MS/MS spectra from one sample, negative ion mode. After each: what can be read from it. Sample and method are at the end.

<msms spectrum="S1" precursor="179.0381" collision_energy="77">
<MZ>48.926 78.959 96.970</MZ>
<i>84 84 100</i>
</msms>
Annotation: Ion formula probably C6H11O4S-. This scan alone may not settle the call. Much of the strong signal is not assigned to this ion. It comes off at 13.7 min.

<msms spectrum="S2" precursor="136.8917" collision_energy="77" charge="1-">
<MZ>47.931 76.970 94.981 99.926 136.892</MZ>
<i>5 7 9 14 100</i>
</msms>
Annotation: Likely inorganic or metal-containing ion. This scan alone may not settle the call. Confidence 0.78. The spectrum may be mixed. It comes off at 13.7 min.

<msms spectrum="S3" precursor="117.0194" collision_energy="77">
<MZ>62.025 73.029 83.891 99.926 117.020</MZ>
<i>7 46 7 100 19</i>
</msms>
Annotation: Ion formula C4H5O4-; adduct and structure open. The spectrum may be mixed. It comes off at 13.7 min.

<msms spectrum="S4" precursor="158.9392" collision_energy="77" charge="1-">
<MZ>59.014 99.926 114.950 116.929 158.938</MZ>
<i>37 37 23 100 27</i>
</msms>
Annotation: Likely inorganic or metal-containing ion. Confidence 0.80. It comes off at 13.7 min.

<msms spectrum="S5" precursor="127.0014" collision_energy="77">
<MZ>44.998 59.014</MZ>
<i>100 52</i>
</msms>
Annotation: Reads as salt cluster ion (C3H4O4Na-). Confidence 0.97. It comes off at 13.7 min.

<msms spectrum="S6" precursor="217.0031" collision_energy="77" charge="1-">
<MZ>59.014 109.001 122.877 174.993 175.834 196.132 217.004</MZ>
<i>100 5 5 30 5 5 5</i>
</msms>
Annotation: Precursor loses C2H2O to 174.993. Tentative formulas, best first: C4H11O6P2- (score 0.27, explains 64%). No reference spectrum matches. It comes off at 13.7 min.

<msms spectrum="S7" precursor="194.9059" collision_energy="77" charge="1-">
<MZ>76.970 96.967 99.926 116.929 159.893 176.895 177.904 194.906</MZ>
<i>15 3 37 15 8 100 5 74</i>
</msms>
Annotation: Likely inorganic or metal-containing ion. Confidence 0.80. It comes off at 13.7 min.

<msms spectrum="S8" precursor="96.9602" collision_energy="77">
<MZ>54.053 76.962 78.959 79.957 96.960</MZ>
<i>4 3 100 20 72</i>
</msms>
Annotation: Likely inorganic or metal-containing ion. Confidence 0.65. The spectrum may be mixed. It comes off at 13.8 min.

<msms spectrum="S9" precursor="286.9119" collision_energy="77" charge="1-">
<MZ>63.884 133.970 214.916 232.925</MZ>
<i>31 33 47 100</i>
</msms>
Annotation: Likely inorganic or metal-containing ion. Confidence 0.65. It comes off at 13.8 min.

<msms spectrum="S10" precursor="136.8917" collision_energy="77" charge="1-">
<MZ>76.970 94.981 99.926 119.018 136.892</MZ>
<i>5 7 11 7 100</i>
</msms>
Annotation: Likely inorganic or metal-containing ion. Confidence 0.80. The spectrum may be mixed. It comes off at 13.8 min.

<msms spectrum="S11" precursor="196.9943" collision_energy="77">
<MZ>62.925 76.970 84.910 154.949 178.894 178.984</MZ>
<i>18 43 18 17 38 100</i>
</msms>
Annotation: Likely inorganic or metal-containing ion. Confidence 0.80. It comes off at 13.8 min.

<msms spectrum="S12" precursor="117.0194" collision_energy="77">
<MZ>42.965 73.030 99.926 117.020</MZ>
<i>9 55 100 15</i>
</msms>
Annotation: Ion formula C4H5O4-; adduct and structure open. The spectrum may be mixed. It comes off at 13.8 min.

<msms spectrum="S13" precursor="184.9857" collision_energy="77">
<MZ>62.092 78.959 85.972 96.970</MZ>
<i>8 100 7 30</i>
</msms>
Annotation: Likely 3-phosphoglyceric acid, O=C(O)C(O)COP(=O)(O)O or a close isomer (C3H7O7P, [M-H]-). Confidence 0.80. It comes off at 13.8 min.
Structure candidates for C3H7O7P [M-H]-, most likely first: 3-phosphoglyceric acid, O=C(O)C(O)COP(=O)(O)O: 48%; 2-phosphoglyceric acid, O=C(O)C(CO)OP(=O)(O)O: 12%; not listed: 40%
Fragment ions: 96.970 H2O4P- loss of C3H4O3; 78.959 O3P- loss of C3H6O4

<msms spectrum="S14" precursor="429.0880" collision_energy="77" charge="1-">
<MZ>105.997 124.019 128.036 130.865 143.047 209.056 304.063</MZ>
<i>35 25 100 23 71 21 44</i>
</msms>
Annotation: No confident formula. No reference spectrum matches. It comes off at 13.8 min.

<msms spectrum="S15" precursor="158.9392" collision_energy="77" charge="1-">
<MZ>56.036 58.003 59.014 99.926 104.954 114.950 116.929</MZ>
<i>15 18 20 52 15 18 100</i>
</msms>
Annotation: Likely inorganic or metal-containing ion. Confidence 0.80. It comes off at 13.8 min.

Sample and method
Acquired on: Thermo Orbitrap Exploris 240
Preparation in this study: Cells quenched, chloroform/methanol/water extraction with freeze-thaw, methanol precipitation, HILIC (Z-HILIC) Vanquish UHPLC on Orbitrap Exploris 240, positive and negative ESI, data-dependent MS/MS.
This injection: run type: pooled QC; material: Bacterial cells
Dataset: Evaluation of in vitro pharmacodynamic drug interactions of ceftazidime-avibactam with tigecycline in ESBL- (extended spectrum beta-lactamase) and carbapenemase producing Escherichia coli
